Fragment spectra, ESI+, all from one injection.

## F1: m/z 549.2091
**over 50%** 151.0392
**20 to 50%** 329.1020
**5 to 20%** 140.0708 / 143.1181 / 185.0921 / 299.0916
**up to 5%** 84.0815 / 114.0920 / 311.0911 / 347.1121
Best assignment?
Fragments with one fitting formula: 143.1181 C7H15N2O+, 140.0708 C7H10NO2+. Candidate ion formulas, none certain: C26H33N2O11+ (score 0.40, explains 95%); C27H29N6O7+ (score 0.14, explains 91%). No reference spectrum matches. Collision energy 27.5.

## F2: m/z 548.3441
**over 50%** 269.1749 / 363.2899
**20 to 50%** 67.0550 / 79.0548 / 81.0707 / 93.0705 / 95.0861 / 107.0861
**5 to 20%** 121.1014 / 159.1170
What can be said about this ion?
Fragments with one fitting formula: 159.1170 C12H15+, 121.1014 C9H13+, 107.0861 C8H11+, 95.0861 C7H11+, 93.0705 C7H9+, 79.0548 C6H7+. No confident formula. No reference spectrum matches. Collision energy 27.5.

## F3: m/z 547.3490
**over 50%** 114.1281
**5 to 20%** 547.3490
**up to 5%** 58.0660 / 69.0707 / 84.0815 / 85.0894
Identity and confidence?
Fragments with one fitting formula: 114.1281 C7H16N+. Candidate ion formulas, none certain: C29H47N4O6+ (score 0.11, explains 72%). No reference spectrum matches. Collision energy 27.5.

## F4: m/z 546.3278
**over 50%** 93.0703 [C7H9+] / 269.1744 [C15H25O4+]
**20 to 50%** 67.0551 [C5H7+] / 81.0705 [C6H9+]
**5 to 20%** 79.0551 [C6H7+] / 95.0861 [C7H11+] / 129.8238 / 133.1017 [C10H13+] / 149.1323 [C11H17+] / 349.2388 [C21H33O4+]
Annotation?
Ion C27H48NO10+, likely [M+NH4]+ of C27H44O10; structure open. Collision energy 27.5.

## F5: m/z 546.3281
**over 50%** 269.1750 [C15H25O4+]
**20 to 50%** 67.0551 [C5H7+] / 81.0707 [C6H9+] / 93.0706 [C7H9+] / 149.1327 [C11H17+]
**5 to 20%** 79.0551 [C6H7+] / 95.0861 [C7H11+] / 107.0861 [C8H11+] / 206.0579 [C11H10O4+•] / 207.0655 [C11H11O4+]
Best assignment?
Ion C27H48NO10+, likely [M+NH4]+ of C27H44O10; structure open. Collision energy 27.5.

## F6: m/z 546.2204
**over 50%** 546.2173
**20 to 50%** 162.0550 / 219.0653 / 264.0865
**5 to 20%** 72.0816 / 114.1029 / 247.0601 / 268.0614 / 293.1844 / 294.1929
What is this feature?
Fragments with one fitting formula: 114.1029 C5H12N3+. No confident formula. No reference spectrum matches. Collision energy 27.5.

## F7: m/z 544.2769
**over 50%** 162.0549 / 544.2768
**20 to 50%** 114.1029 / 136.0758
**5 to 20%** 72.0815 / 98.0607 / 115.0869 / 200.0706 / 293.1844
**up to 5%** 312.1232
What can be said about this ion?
Fragments with one fitting formula: 136.0758 C8H10NO+, 115.0869 C5H11N2O+, 114.1029 C5H12N3+, 98.0607 C5H8NO+. Candidate ion formulas, none certain: C27H38N5O7+ (score 0.15, explains 90%). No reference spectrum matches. Collision energy 27.5.

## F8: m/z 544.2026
**over 50%** 149.0599 [C9H9O2+] / 197.0446 [C9H9O5+]
**20 to 50%** 107.0496 [C7H7O+] / 121.0651 [C8H9O+]
**5 to 20%** 93.0341 [C6H5O+] / 103.0548 [C8H7+] / 111.0446 [C6H7O2+] / 131.0494 [C9H7O+] / 317.1021 [C17H17O6+] / 329.1019
What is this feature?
Ion C24H34NO13+, likely [M+NH4]+ of C24H30O13; structure open. Collision energy 27.5.

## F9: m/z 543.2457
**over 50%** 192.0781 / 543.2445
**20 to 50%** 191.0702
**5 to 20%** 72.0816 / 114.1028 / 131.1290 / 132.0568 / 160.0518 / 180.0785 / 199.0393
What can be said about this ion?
Fragments with one fitting formula: 131.1290 C5H15N4+, 114.1028 C5H12N3+. No confident formula. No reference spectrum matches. Collision energy 27.5.

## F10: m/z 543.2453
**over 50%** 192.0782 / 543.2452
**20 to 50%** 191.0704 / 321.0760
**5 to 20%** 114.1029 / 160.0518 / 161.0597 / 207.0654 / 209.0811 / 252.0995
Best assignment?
Fragments with one fitting formula: 114.1029 C5H12N3+. Candidate ion formulas, none certain: C27H35N4O8+ (score 0.11, explains 93%). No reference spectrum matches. Collision energy 27.5.

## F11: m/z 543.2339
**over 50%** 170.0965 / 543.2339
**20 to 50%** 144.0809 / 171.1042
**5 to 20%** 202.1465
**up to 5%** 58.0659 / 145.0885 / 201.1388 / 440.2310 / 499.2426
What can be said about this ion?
Candidate ion formulas, none certain: C28H35N2O9+ (score 0.67, explains 92%). Assuming C28H35N2O9+: fragment formulas: 201.1388 C13H17N2+, 170.0965 C12H12N+, 144.0809 C10H10N+. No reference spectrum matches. Collision energy 27.5.

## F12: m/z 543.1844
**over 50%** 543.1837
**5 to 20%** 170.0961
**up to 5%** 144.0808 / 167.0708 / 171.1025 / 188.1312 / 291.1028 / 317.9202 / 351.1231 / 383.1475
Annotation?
Fragments with one fitting formula: 171.1025 C9H15O3+, 167.0708 C9H11O3+, 144.0808 C10H10N+. No confident formula. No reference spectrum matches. Collision energy 27.5.

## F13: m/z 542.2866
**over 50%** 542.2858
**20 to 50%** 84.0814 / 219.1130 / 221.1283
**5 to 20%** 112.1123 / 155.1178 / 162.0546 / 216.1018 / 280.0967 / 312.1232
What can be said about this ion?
Fragments with one fitting formula: 155.1178 C8H15N2O+, 112.1123 C7H14N+, 84.0814 C5H10N+. Candidate ion formulas, none certain: C29H40N3O7+ (score 0.35, explains 87%). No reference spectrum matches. Collision energy 27.5.

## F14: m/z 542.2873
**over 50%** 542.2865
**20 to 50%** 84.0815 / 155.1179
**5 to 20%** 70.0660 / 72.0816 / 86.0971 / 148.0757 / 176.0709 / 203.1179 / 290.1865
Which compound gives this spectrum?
Fragments with one fitting formula: 155.1179 C8H15N2O+, 86.0971 C5H12N+, 84.0815 C5H10N+. No confident formula. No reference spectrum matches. Collision energy 27.5.

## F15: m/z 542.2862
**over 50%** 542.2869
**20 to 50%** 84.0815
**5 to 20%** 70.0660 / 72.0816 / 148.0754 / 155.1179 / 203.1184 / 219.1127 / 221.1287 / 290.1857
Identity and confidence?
Fragments with one fitting formula: 155.1179 C8H15N2O+, 84.0815 C5H10N+. No confident formula. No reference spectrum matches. Collision energy 27.5.

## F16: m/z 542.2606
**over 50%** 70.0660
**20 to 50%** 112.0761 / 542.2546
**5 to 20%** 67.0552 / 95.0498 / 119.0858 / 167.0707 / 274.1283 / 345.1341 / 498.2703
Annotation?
Mass differences fit CO2 to 498.2703. Fragments with one fitting formula: 167.0707 C9H11O3+, 119.0858 C9H11+, 112.0761 C6H10NO+, 95.0498 C6H7O+. No confident formula. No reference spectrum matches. Collision energy 27.5.

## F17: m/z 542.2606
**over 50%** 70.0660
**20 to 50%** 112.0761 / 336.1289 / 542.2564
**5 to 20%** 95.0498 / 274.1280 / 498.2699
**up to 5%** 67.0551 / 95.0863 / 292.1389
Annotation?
Fragments with one fitting formula: 112.0761 C6H10NO+, 95.0498 C6H7O+. No confident formula. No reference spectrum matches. Collision energy 27.5.

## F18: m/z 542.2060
**over 50%** 193.0861 [C11H13O3+] / 211.0966 [C11H15O4+]
**20 to 50%** 209.0809 [C11H13O4+]
**5 to 20%** 105.0703 [C8H9+] / 133.0649 [C9H9O+] / 149.0599 [C9H9O2+] / 150.0675 / 165.0910 [C10H13O2+] / 167.0703 [C9H11O3+] / 223.0424 [C11H11O3S+]
Identity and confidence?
Ion formula probably C25H36NO10S+. Collision energy 27.5.

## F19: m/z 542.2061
**over 50%** 193.0861 [C11H13O3+] / 211.0965 [C11H15O4+]
**20 to 50%** 209.0809 [C11H13O4+]
**5 to 20%** 105.0703 [C8H9+] / 133.0649 [C9H9O+] / 149.0599 [C9H9O2+] / 150.0675 / 165.0911 [C10H13O2+] / 167.0703 [C9H11O3+] / 223.0419
Annotation?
Ion formula probably C25H36NO10S+. Collision energy 27.5.

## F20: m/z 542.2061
**over 50%** 193.0862 [C11H13O3+] / 211.0966 [C11H15O4+]
**20 to 50%** 209.0809 [C11H13O4+]
**5 to 20%** 105.0704 [C8H9+] / 133.0649 [C9H9O+] / 137.0598 [C8H9O2+] / 149.0599 [C9H9O2+] / 165.0910 [C10H13O2+] / 167.0704 [C9H11O3+] / 177.0546 [C10H9O3+]
Which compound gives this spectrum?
Ion formula probably C25H36NO10S+. Collision energy 27.5.

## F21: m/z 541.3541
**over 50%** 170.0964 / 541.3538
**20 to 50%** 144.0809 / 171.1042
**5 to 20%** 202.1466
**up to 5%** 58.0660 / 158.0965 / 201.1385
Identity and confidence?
Fragments with one fitting formula: 170.0964 C12H12N+, 144.0809 C10H10N+. Candidate ion formulas, none certain: C34H45N4O2+ (score 0.20, explains 96%). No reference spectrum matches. Collision energy 27.5.

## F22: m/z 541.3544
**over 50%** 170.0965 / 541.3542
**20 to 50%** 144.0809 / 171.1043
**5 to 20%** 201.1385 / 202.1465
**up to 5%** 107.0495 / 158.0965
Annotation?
Fragments with one fitting formula: 170.0965 C12H12N+, 144.0809 C10H10N+. Candidate ion formulas, none certain: C34H45N4O2+ (score 0.21, explains 100%). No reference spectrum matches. Collision energy 27.5.

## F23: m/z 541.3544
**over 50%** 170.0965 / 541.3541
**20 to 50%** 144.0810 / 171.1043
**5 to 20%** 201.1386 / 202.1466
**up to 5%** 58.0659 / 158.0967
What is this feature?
Fragments with one fitting formula: 170.0965 C12H12N+, 144.0810 C10H10N+. Candidate ion formulas, none certain: C34H45N4O2+ (score 0.19, explains 96%). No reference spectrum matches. Collision energy 27.5.

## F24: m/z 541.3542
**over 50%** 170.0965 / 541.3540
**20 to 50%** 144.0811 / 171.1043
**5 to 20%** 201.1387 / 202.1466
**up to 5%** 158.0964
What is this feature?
Fragments with one fitting formula: 170.0965 C12H12N+, 144.0811 C10H10N+. Candidate ion formulas, none certain: C34H45N4O2+ (score 0.21, explains 100%). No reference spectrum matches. Collision energy 27.5.

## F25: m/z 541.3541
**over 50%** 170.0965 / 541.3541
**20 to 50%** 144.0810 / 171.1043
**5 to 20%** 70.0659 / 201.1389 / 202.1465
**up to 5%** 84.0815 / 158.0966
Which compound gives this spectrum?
Fragments with one fitting formula: 170.0965 C12H12N+, 144.0810 C10H10N+. Candidate ion formulas, none certain: C34H45N4O2+ (score 0.19, explains 87%). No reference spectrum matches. Collision energy 27.5.

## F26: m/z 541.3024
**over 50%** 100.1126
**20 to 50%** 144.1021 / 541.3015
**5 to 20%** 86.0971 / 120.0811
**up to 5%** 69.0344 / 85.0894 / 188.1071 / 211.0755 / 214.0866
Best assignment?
Fragments with one fitting formula: 144.1021 C7H14NO2+, 120.0811 C8H10N+, 100.1126 C6H14N+, 86.0971 C5H12N+. Candidate ion formulas, none certain: C29H41N4O6+ (score 0.14, explains 86%). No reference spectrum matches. Collision energy 27.5.

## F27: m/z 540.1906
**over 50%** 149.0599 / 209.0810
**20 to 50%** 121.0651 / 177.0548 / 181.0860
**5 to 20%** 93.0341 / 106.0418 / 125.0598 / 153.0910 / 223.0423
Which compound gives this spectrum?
Fragments with one fitting formula: 125.0598 C7H9O2+, 121.0651 C8H9O+, 93.0341 C6H5O+. Candidate ion formulas, none certain: C21H34NO15+ (score 0.40, explains 97%). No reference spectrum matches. Collision energy 27.5.

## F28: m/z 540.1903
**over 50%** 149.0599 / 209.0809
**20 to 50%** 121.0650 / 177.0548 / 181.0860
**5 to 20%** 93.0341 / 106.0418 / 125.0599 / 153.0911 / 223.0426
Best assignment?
Fragments with one fitting formula: 125.0599 C7H9O2+, 121.0650 C8H9O+, 93.0341 C6H5O+. Candidate ion formulas, none certain: C25H34NO10S+ (score 0.35, explains 97%); C19H35NNaO15+ (score 0.18, explains 97%). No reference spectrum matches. Collision energy 27.5.

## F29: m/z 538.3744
**over 50%** 236.1492 [C10H22NO5+] / 538.3748 [C30H52NO7+ precursor]
**5 to 20%** 58.0660 [C3H8N+] / 60.0816 [C3H10N+] / 144.1018 [C7H14NO2+] / 438.2853 [C24H40NO6+]
**up to 5%** 59.0739 / 67.0550 [C5H7+] / 95.0868 / 241.2822
Annotation?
Ion formula probably C30H52NO7+. Collision energy 27.5.

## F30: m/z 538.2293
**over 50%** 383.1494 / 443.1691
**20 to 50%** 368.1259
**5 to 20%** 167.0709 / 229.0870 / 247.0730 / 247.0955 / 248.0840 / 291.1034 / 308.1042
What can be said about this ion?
Ion C26H36NO11+, likely [M+NH4]+ of C26H32O11; structure open. Much of the strong signal is not assigned to this ion. Collision energy 27.5.

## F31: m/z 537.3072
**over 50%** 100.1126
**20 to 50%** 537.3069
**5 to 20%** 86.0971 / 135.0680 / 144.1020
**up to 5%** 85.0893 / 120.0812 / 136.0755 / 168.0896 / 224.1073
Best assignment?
Fragments with one fitting formula: 144.1020 C7H14NO2+, 100.1126 C6H14N+, 86.0971 C5H12N+. Candidate ion formulas, none certain: C30H41N4O5+ (score 0.15, explains 97%). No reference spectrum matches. Collision energy 27.5.

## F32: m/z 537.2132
**over 50%** 153.0548 [C8H9O3+] / 167.0703 [C9H11O3+]
**20 to 50%** 107.0497 [C7H7O+] / 175.0753 [C11H11O2+] / 187.0758 [C12H11O2+] / 307.0969 [C19H15O4+] / 339.1227 [C20H19O5+] / 341.1379 [C20H21O5+] / 351.1219
**5 to 20%** 161.0593 [C10H9O2+]
Which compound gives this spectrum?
Ion C30H33O9+, likely [M+H]+ of C30H32O9; structure open. Collision energy 27.5.
Ranked candidates: 7% COc1cc(C(O)C(CO)Oc2ccc(C3Oc4c(OC)cc(C=CCO)cc4C3CO)cc2OC)ccc1O as [M+H-H2O]+ | 3% COc1cc(C2Oc3c(OC)cc(-c4cc5cc(CCCO)cc(OC)c5o4)cc3C2CO)cc(OC)c1O as [M+H]+ (in silico) | 90% other

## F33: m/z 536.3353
**over 50%** 184.0735 [C5H15NO4P+]
**20 to 50%** 86.0971 [C5H12N+] / 104.1075 [C5H14NO+] / 518.3245 [C26H49NO7P+ (loss of H2O)]
**5 to 20%** 60.0817 [C3H10N+] / 125.0001 [C2H6O4P+]
**up to 5%** 71.0737 / 500.3145 / 536.3300 [C26H51NO8P+ precursor]
What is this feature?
Tentatively the lipid LPC 18:2;O (C26H50NO8P, [M+H]+). Collision energy 27.5.

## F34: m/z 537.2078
**over 50%** 151.0391 [C8H7O3+]
**5 to 20%** 128.0708 [C6H10NO2+] / 173.0922 [C7H13N2O3+] / 299.0913 [C17H15O5+] / 329.1019 [C18H17O6+] / 489.1870 [C24H29N2O9+ (loss of CH4O2)]
**up to 5%** 127.0867 / 283.0963 / 311.0912 [C18H15O5+] / 519.1978 [C25H31N2O10+ (loss of H2O)]
Which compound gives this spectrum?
Ion C25H33N2O11+, likely [M+H]+ of C25H32N2O11; structure open. Collision energy 27.5.
Ranked candidates for C25H32N2O11 [M+H]+: 13% COc1cc(C(O)C(CO)Oc2ccc(C(=O)NC(CCC(=O)NCCO)C(=O)O)cc2OC)ccc1O (in silico) | 87% other

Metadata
Study organism: Selaginella moellendorffii
MS platform: Q Exactive
Data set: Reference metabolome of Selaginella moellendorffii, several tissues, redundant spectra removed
